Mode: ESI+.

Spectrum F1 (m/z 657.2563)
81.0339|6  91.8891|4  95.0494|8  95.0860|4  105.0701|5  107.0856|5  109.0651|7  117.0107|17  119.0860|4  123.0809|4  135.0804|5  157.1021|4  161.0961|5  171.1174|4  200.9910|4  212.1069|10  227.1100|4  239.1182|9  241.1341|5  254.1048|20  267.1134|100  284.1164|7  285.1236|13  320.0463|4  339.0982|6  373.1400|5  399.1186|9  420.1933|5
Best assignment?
Ion C35H37N4O9+, likely [M+H]+ of C35H36N4O9; structure open. It comes off at 514 s.
Fragment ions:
  m/z 81.0339 C5H5O+
  m/z 95.0494 C6H7O+
  m/z 105.0701 C8H9+
  m/z 107.0856 C8H11+
  m/z 109.0651 C7H9O+
  m/z 119.0860 C9H11+
  m/z 123.0809 C8H11O+
  m/z 135.0804 C9H11O+
  m/z 161.0961 C11H13O+
  m/z 212.1069 C14H14NO+
  m/z 239.1182 C15H15N2O+
  m/z 241.1341 C15H17N2O+
  m/z 254.1048 C15H14N2O2+•
  m/z 267.1134 C16H15N2O2+
  m/z 285.1236 C16H17N2O3+
  m/z 339.0982 C18H15N2O5+
  m/z 373.1400 C19H21N2O6+
  m/z 399.1186 C20H19N2O7+

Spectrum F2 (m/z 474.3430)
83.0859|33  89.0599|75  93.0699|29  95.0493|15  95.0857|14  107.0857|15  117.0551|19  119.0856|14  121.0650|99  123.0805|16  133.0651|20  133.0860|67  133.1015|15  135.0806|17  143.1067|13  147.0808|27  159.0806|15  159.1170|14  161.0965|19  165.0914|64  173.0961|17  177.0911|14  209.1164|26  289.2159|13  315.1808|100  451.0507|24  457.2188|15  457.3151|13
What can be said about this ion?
Best ion formula, uncertain: C25H48NO7+. It comes off at 544 s.
Fragment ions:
  m/z 83.0859 C6H11+
  m/z 93.0699 C7H9+
  m/z 95.0493 C6H7O+
  m/z 95.0857 C7H11+
  m/z 107.0857 C8H11+
  m/z 117.0551 C5H9O3+
  m/z 119.0856 C9H11+
  m/z 121.0650 C8H9O+
  m/z 123.0805 C8H11O+
  m/z 133.0651 C9H9O+
  m/z 133.1015 C10H13+
  m/z 135.0806 C9H11O+
  m/z 143.1067 C8H15O2+
  m/z 147.0808 C10H11O+
  m/z 159.0806 C11H11O+
  m/z 159.1170 C12H15+
  m/z 161.0965 C11H13O+
  m/z 165.0914 C10H13O2+
  m/z 173.0961 C12H13O+
  m/z 177.0911 C11H13O2+
  m/z 315.1808 C16H27O6+

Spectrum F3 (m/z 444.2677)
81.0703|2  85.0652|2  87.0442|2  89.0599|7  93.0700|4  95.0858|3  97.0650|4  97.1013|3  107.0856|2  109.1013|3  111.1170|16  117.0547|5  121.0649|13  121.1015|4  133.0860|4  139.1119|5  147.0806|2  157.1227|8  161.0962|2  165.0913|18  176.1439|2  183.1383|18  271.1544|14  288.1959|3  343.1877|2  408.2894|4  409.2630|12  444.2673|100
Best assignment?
By mass alone: 165.0913 C10H13O2+, 157.1227 C9H17O2+, 139.1119 C9H15O+, 133.0860 C6H13O3+, 121.1015 C9H13+, 121.0649 C8H9O+, 117.0547 C5H9O3+, 111.1170 C8H15+, 109.1013 C8H13+, 107.0856 C8H11+, 97.1013 C7H13+, 97.0650 C6H9O+, 95.0858 C7H11+, 93.0700 C7H9+, 89.0599 C4H9O2+, 87.0442 C4H7O2+, 85.0652 C5H9O+, 81.0703 C6H9+. It comes off at 524 s.

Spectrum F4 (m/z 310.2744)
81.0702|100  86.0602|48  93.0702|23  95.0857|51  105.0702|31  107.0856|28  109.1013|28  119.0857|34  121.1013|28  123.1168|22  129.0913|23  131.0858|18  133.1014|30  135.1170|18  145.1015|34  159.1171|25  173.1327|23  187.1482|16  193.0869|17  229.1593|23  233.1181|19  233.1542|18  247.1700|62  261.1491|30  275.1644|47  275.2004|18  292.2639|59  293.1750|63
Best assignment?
Best ion formula, uncertain: C19H36NO2+. It comes off at 554 s.
Fragment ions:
  m/z 81.0702 C6H9+
  m/z 93.0702 C7H9+
  m/z 95.0857 C7H11+
  m/z 105.0702 C8H9+
  m/z 107.0856 C8H11+
  m/z 109.1013 C8H13+
  m/z 119.0857 C9H11+
  m/z 121.1013 C9H13+
  m/z 123.1168 C9H15+
  m/z 129.0913 C7H13O2+
  m/z 131.0858 C10H11+
  m/z 133.1014 C10H13+
  m/z 135.1170 C10H15+
  m/z 145.1015 C11H13+
  m/z 159.1171 C12H15+
  m/z 292.2639 C19H34NO+

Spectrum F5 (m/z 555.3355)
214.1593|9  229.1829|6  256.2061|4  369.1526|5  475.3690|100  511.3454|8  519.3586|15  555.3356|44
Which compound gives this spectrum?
Mass differences fit HCl to 519.3586, HPO3 to 475.3690. It comes off at 502 s.

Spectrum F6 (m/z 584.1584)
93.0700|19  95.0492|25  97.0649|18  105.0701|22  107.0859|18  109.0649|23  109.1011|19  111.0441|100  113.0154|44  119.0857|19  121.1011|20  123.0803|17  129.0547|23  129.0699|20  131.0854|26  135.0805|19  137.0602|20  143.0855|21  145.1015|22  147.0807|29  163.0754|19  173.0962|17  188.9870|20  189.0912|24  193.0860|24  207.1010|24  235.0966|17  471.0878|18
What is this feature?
By mass alone: 145.1015 C11H13+, 143.0855 C11H11+, 137.0602 C8H9O2+, 135.0805 C9H11O+, 131.0854 C10H11+, 129.0699 C10H9+, 129.0547 C6H9O3+, 123.0803 C8H11O+, 121.1011 C9H13+, 119.0857 C9H11+, 111.0441 C6H7O2+, 109.1011 C8H13+, 109.0649 C7H9O+, 107.0859 C8H11+, 105.0701 C8H9+, 97.0649 C6H9O+, 95.0492 C6H7O+, 93.0700 C7H9+. It comes off at 521 s.

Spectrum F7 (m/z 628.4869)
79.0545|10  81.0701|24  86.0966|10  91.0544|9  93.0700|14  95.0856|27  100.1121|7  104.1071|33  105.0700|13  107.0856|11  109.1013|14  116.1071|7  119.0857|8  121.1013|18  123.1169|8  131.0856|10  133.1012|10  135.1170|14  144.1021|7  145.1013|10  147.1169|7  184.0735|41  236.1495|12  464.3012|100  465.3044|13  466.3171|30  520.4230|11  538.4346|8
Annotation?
By mass alone: 147.1169 C11H15+, 145.1013 C11H13+, 144.1021 C7H14NO2+, 135.1170 C10H15+, 133.1012 C10H13+, 131.0856 C10H11+, 123.1169 C9H15+, 121.1013 C9H13+, 119.0857 C9H11+, 116.1071 C6H14NO+, 109.1013 C8H13+, 107.0856 C8H11+, 105.0700 C8H9+, 104.1071 C5H14NO+, 100.1121 C6H14N+, 95.0856 C7H11+, 93.0700 C7H9+, 91.0544 C7H7+, 86.0966 C5H12N+, 81.0701 C6H9+, 79.0545 C6H7+. It comes off at 562 s.

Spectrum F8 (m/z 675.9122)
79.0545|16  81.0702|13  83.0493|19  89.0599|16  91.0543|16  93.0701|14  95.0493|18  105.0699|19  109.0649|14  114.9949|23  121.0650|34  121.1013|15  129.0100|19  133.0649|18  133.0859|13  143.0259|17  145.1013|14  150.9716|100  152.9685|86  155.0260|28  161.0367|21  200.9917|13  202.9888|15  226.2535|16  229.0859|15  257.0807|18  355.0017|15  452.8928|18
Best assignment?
By mass alone: 145.1013 C11H13+, 133.0859 C6H13O3+, 121.1013 C9H13+, 121.0650 C8H9O+, 109.0649 C7H9O+, 105.0699 C8H9+, 95.0493 C6H7O+, 93.0701 C7H9+, 91.0543 C7H7+, 89.0599 C4H9O2+, 83.0493 C5H7O+, 81.0702 C6H9+, 79.0545 C6H7+. It comes off at 549 s.

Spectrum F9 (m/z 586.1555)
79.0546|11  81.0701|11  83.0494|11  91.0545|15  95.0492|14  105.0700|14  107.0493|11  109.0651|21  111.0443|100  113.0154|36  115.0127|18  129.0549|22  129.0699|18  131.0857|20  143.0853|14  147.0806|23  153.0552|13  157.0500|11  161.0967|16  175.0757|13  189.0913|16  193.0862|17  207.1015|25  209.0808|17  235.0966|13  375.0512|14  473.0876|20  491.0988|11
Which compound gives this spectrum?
Best ion formula, uncertain: C28H28NO13+. It comes off at 521 s.
Fragment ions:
  m/z 79.0546 C6H7+
  m/z 81.0701 C6H9+
  m/z 83.0494 C5H7O+
  m/z 91.0545 C7H7+
  m/z 95.0492 C6H7O+
  m/z 105.0700 C8H9+
  m/z 107.0493 C7H7O+
  m/z 109.0651 C7H9O+
  m/z 111.0443 C6H7O2+
  m/z 129.0549 C6H9O3+
  m/z 129.0699 C10H9+
  m/z 131.0857 C10H11+
  m/z 143.0853 C11H11+
  m/z 147.0806 C10H11O+
  m/z 153.0552 C8H9O3+
  m/z 157.0500 C7H9O4+
  m/z 161.0967 C11H13O+
  m/z 175.0757 C11H11O2+
  m/z 189.0913 C12H13O2+
  m/z 193.0862 C11H13O3+
  m/z 207.1015 C12H15O3+
  m/z 209.0808 C11H13O4+
  m/z 235.0966 C13H15O4+
  m/z 375.0512 C21H11O7+
  m/z 473.0876 C26H17O9+
  m/z 491.0988 C26H19O10+

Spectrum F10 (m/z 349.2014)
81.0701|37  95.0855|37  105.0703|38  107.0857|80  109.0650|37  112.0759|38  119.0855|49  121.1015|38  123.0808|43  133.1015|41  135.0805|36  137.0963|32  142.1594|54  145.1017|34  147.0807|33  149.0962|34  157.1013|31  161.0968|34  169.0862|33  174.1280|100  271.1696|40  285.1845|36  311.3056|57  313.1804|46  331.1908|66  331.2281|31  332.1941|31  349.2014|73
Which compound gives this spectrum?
Ion C20H29O5+, likely [M+H]+ of C20H28O5; structure open. It comes off at 543 s.
Fragment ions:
  m/z 81.0701 C6H9+
  m/z 95.0855 C7H11+
  m/z 105.0703 C8H9+
  m/z 107.0857 C8H11+
  m/z 109.0650 C7H9O+
  m/z 119.0855 C9H11+
  m/z 121.1015 C9H13+
  m/z 123.0808 C8H11O+
  m/z 133.1015 C10H13+
  m/z 135.0805 C9H11O+
  m/z 137.0963 C9H13O+
  m/z 145.1017 C11H13+
  m/z 147.0807 C10H11O+
  m/z 149.0962 C10H13O+
  m/z 157.1013 C12H13+
  m/z 161.0968 C11H13O+
  m/z 169.0862 C9H13O3+
  m/z 271.1696 C18H23O2+
  m/z 285.1845 C19H25O2+
  m/z 313.1804 C20H25O3+
  m/z 331.1908 C20H27O4+
  m/z 349.2014 C20H29O5+ precursor

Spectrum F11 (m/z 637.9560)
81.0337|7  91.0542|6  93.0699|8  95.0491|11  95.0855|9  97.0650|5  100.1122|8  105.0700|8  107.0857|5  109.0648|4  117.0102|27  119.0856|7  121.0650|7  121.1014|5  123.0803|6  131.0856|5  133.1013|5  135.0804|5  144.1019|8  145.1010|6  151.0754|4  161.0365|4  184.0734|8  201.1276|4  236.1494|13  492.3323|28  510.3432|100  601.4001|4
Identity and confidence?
By mass alone: 145.1010 C11H13+, 144.1019 C7H14NO2+, 131.0856 C10H11+, 123.0803 C8H11O+, 121.1014 C9H13+, 121.0650 C8H9O+, 119.0856 C9H11+, 107.0857 C8H11+, 105.0700 C8H9+, 100.1122 C6H14N+, 97.0650 C6H9O+, 95.0855 C7H11+, 95.0491 C6H7O+, 93.0699 C7H9+, 91.0542 C7H7+, 81.0337 C5H5O+. It comes off at 512 s.

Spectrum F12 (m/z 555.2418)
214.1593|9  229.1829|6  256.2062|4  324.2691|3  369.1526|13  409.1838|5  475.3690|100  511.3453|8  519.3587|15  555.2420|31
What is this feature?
The ion is C25H40NaO12+. Another ion of the same compound would help confirm this. Much of the strong signal is not assigned to this ion. It comes off at 502 s.

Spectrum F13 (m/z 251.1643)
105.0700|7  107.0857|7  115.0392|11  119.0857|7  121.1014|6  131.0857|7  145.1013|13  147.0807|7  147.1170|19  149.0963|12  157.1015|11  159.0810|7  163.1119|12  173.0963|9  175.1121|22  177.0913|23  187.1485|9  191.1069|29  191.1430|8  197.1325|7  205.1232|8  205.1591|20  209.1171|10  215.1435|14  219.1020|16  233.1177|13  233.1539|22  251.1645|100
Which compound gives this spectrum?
Ion C15H23O3+, likely [M+H]+ of C15H22O3; structure open. It comes off at 496 s.
Fragment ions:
  m/z 105.0700 C8H9+
  m/z 107.0857 C8H11+
  m/z 115.0392 C5H7O3+
  m/z 119.0857 C9H11+
  m/z 121.1014 C9H13+
  m/z 131.0857 C10H11+
  m/z 145.1013 C11H13+
  m/z 147.0807 C10H11O+
  m/z 147.1170 C11H15+
  m/z 149.0963 C10H13O+
  m/z 157.1015 C12H13+
  m/z 163.1119 C11H15O+
  m/z 173.0963 C12H13O+
  m/z 175.1121 C12H15O+
  m/z 177.0913 C11H13O2+
  m/z 187.1485 C14H19+
  m/z 191.1069 C12H15O2+
  m/z 191.1430 C13H19O+
  m/z 197.1325 C15H17+
  m/z 205.1232 C13H17O2+
  m/z 205.1591 C14H21O+
  m/z 209.1171 C12H17O3+
  m/z 215.1435 C15H19O+
  m/z 233.1539 C15H21O2+
  m/z 251.1645 C15H23O3+ precursor

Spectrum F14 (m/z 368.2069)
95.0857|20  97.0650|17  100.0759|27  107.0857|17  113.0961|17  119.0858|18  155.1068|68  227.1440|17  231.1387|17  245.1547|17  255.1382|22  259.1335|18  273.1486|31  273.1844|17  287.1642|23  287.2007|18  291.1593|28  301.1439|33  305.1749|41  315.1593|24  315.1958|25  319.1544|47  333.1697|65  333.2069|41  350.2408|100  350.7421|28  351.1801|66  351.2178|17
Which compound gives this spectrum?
The ion is C19H30NO6+. It comes off at 511 s.
Fragment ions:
  m/z 95.0857 C7H11+
  m/z 97.0650 C6H9O+
  m/z 107.0857 C8H11+
  m/z 113.0961 C7H13O+
  m/z 119.0858 C9H11+
  m/z 155.1068 C9H15O2+
  m/z 227.1440 C16H19O+
  m/z 231.1387 C15H19O2+
  m/z 245.1547 C16H21O2+
  m/z 255.1382 C17H19O2+
  m/z 259.1335 C16H19O3+
  m/z 273.1486 C17H21O3+
  m/z 273.1844 C18H25O2+
  m/z 287.1642 C18H23O3+
  m/z 291.1593 C17H23O4+
  m/z 301.1439 C18H21O4+
  m/z 305.1749 C18H25O4+
  m/z 315.1593 C19H23O4+
  m/z 319.1544 C18H23O5+
  m/z 333.1697 C19H25O5+
  m/z 351.1801 C19H27O6+

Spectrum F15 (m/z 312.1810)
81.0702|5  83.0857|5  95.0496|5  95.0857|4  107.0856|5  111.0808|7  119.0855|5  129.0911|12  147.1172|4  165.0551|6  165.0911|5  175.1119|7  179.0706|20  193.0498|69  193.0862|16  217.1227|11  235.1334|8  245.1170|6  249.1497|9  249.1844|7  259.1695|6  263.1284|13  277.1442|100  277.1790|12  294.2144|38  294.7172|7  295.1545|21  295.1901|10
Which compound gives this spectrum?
Best ion formula, uncertain: C16H26NO5+. Another ion of the same compound would help confirm this. It comes off at 515 s.
Fragment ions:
  m/z 81.0702 C6H9+
  m/z 83.0857 C6H11+
  m/z 95.0496 C6H7O+
  m/z 95.0857 C7H11+
  m/z 107.0856 C8H11+
  m/z 111.0808 C7H11O+
  m/z 119.0855 C9H11+
  m/z 129.0911 C7H13O2+
  m/z 147.1172 C11H15+
  m/z 165.0551 C9H9O3+
  m/z 165.0911 C10H13O2+
  m/z 175.1119 C12H15O+
  m/z 179.0706 C10H11O3+
  m/z 193.0862 C11H13O3+
  m/z 217.1227 C14H17O2+
  m/z 235.1334 C14H19O3+
  m/z 245.1170 C15H17O3+
  m/z 249.1497 C15H21O3+
  m/z 263.1284 C15H19O4+
  m/z 277.1442 C16H21O4+
  m/z 295.1545 C16H23O5+

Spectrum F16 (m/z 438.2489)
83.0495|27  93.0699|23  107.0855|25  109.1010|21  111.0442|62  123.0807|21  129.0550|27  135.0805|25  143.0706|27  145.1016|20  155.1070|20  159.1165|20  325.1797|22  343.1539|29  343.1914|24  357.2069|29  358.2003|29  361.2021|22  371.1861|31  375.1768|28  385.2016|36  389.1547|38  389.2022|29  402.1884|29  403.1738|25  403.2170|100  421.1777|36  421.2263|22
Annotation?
Ion C23H36NO7+, likely [M+NH4]+ of C23H32O7; structure open. It comes off at 501 s.
Fragment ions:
  m/z 83.0495 C5H7O+
  m/z 93.0699 C7H9+
  m/z 107.0855 C8H11+
  m/z 109.1010 C8H13+
  m/z 111.0442 C6H7O2+
  m/z 123.0807 C8H11O+
  m/z 129.0550 C6H9O3+
  m/z 135.0805 C9H11O+
  m/z 143.0706 C7H11O3+
  m/z 145.1016 C11H13+
  m/z 155.1070 C9H15O2+
  m/z 159.1165 C12H15+
  m/z 325.1797 C21H25O3+
  m/z 343.1539 C20H23O5+
  m/z 343.1914 C21H27O4+
  m/z 357.2069 C22H29O4+
  m/z 361.2021 C21H29O5+
  m/z 371.1861 C22H27O5+
  m/z 385.2016 C23H29O5+

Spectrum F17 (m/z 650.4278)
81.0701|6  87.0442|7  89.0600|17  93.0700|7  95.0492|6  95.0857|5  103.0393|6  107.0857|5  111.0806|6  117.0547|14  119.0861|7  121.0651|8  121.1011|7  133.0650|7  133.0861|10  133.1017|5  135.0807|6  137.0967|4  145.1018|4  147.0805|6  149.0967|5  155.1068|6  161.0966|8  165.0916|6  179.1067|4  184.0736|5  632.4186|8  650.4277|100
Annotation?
Mass differences fit H2O to 632.4186. Tentative formulas, best first: C36H60NO9+ 0.83. Under C36H60NO9+: peaks explained: 179.1067 C11H15O2+, 165.0916 C10H13O2+, 161.0966 C11H13O+, 155.1068 C9H15O2+, 149.0967 C10H13O+, 147.0805 C10H11O+, 145.1018 C11H13+, 137.0967 C9H13O+, 135.0807 C9H11O+, 133.1017 C10H13+, 133.0650 C9H9O+, 121.1011 C9H13+, 121.0651 C8H9O+, 119.0861 C9H11+, 117.0547 C5H9O3+, 111.0806 C7H11O+, 107.0857 C8H11+, 103.0393 C4H7O3+, 95.0857 C7H11+, 95.0492 C6H7O+, 93.0700 C7H9+, 87.0442 C4H7O2+, 81.0701 C6H9+. It comes off at 537 s.

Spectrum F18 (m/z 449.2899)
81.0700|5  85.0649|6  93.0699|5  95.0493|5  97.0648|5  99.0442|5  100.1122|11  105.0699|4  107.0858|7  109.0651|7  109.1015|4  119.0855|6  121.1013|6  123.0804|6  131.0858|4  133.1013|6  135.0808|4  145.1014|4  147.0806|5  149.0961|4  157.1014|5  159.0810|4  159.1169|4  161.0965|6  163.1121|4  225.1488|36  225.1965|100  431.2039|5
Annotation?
Best ion formula, uncertain: C26H41O6+. Much of the strong signal is not assigned to this ion. It comes off at 506 s.

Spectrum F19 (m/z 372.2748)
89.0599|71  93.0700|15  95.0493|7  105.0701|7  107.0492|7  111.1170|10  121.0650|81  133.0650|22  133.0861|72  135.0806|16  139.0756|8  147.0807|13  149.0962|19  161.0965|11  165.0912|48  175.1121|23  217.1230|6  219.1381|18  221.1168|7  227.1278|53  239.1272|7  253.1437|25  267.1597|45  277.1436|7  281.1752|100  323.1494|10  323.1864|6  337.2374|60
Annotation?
Ion C20H38NO5+, likely [M+NH4]+ of C20H34O5; structure open. It comes off at 512 s.
Fragment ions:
  m/z 93.0700 C7H9+
  m/z 95.0493 C6H7O+
  m/z 105.0701 C8H9+
  m/z 107.0492 C7H7O+
  m/z 111.1170 C8H15+
  m/z 121.0650 C8H9O+
  m/z 133.0650 C9H9O+
  m/z 135.0806 C9H11O+
  m/z 139.0756 C8H11O2+
  m/z 147.0807 C10H11O+
  m/z 149.0962 C10H13O+
  m/z 161.0965 C11H13O+
  m/z 165.0912 C10H13O2+
  m/z 175.1121 C12H15O+
  m/z 227.1278 C12H19O4+
  m/z 337.2374 C20H33O4+

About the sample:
Source given for the study: Ocean Environmental Samples
MS platform: Q Exactive
Method: Q Exactive LC-MS
Dataset: 220420 PlumesBlooms EnvMetabOrbi
Keywords: Ocean
